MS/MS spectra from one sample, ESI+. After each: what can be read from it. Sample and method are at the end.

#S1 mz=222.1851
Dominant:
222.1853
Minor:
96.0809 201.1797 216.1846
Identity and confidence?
C14H24NO+; most likely C14H23NO as [M+H]+. No structure assigned. tR 2.1 min.

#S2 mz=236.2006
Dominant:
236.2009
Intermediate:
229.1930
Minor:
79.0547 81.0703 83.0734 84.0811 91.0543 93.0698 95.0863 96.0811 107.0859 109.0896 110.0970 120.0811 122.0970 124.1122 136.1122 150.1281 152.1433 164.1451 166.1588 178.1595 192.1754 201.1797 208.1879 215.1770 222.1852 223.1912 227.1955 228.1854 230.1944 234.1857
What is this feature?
Best ion formula, uncertain: C15H26NO+. tR 2.1 min.

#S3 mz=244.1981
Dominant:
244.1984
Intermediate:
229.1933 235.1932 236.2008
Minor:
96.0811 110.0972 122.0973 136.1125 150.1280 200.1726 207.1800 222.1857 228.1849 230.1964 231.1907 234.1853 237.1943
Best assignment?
Unknown. tR 2.1 min.

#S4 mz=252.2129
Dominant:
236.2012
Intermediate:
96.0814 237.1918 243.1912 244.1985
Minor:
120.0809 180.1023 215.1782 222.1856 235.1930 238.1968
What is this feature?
Not annotated. tR 2.1 min.

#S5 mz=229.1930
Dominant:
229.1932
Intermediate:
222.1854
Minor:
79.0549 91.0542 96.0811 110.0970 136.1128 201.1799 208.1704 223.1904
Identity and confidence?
Low-mass fragments fit 110.0970 C7H12N+, 96.0811 C6H10N+, 79.0549 C6H7+. tR 2.1 min.

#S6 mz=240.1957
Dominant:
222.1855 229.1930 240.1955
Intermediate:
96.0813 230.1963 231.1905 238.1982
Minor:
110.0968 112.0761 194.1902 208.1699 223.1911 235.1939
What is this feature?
Best ion formula, uncertain: C14H26NO2+. Much of the strong signal is not assigned to this ion. tR 2.1 min.

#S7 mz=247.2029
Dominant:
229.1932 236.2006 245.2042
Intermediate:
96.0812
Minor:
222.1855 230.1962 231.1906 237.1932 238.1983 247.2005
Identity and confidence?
Losses from the precursor: H2O to 229.1932. tR 2.2 min.

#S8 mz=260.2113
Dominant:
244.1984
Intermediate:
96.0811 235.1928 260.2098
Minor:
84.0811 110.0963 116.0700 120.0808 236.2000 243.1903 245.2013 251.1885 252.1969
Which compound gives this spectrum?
Low-mass fragments fit 110.0963 C7H12N+, 96.0811 C6H10N+, 84.0811 C5H10N+. tR 2.2 min.

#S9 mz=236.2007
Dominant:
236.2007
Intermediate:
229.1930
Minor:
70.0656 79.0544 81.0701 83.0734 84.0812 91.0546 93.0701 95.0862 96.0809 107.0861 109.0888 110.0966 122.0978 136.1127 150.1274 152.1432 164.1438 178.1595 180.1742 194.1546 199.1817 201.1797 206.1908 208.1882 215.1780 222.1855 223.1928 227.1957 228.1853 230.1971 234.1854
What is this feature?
Best ion formula, uncertain: C15H26NO+. tR 2.6 min.

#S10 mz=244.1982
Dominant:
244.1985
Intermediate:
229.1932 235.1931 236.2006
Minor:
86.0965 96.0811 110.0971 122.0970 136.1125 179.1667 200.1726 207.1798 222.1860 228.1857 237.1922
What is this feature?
No annotation. tR 2.6 min.

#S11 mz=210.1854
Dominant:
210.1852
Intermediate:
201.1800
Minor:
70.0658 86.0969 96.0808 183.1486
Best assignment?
Low-mass fragments fit 96.0808 C6H10N+, 86.0969 C5H12N+, 70.0658 C4H8N+. tR 2.6 min.

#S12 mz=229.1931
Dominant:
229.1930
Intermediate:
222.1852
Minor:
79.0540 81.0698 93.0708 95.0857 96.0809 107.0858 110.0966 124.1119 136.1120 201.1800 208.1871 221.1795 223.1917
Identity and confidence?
Low-mass fragments fit 110.0966 C7H12N+, 107.0858 C8H11+, 96.0809 C6H10N+, 95.0857 C7H11+, 93.0708 C7H9+, 81.0698 C6H9+, 79.0540 C6H7+. tR 2.7 min.

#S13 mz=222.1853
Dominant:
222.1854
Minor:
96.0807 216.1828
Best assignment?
Best ion formula, uncertain: C14H24NO+. Another ion of the same compound would help confirm this. tR 2.7 min.

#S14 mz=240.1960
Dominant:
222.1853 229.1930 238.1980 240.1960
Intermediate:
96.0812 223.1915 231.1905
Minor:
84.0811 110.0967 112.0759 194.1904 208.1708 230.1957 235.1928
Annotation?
Best ion formula, uncertain: C14H26NO2+. Much of the strong signal is not assigned to this ion. tR 2.7 min.

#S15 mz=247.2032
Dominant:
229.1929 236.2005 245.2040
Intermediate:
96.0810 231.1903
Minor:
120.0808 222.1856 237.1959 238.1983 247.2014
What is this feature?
Losses from the precursor: H2O to 229.1929. tR 2.7 min.

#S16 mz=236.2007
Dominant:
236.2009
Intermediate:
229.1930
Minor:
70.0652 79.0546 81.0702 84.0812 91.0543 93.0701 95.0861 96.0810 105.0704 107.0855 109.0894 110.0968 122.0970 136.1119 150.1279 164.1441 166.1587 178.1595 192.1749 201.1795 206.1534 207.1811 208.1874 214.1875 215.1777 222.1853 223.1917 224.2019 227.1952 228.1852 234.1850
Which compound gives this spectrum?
Best ion formula, uncertain: C15H26NO+. tR 3.2 min.

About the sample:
Organism: Xestospongia (sponge)
Sample: setting: Solomon Islands; method: C18 reversed phase, positive ESI, Bruker ImpactII Qq-TOF; extract: dichloromethane-methanol (1:1); material: frozen sponge tissue
Title: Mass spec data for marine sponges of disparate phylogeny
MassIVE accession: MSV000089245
